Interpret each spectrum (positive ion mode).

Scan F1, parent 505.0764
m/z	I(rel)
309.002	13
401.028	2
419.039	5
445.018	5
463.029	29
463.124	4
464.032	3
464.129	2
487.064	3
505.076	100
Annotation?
Neutral losses: C3H6 to 463.029. Formula candidates: C26H17O11+ (score 0.88, explains 68%). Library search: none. Retention 53 s.

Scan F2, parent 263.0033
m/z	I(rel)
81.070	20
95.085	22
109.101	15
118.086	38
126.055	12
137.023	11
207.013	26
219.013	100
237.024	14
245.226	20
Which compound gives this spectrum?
Neutral losses: CO2 to 219.013. No confident formula. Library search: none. Retention 22 s.

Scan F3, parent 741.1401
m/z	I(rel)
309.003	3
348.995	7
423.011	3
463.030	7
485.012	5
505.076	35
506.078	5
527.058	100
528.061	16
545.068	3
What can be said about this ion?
Formula candidates: C36H30NaO16+ (score 0.51, explains 100%). The first would be C36H30O16 as [M+Na]+. Assuming C36H30NaO16+: fragments: 527.058 C26H16NaO11+, 505.076 C26H17O11+. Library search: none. Retention 57 s.

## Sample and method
Organism: Alternaria
Mass spectrometer: Q Exactive
Sample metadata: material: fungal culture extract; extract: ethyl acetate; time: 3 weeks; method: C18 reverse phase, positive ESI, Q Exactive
Title: Chemical and Genetic Fungal Diversity
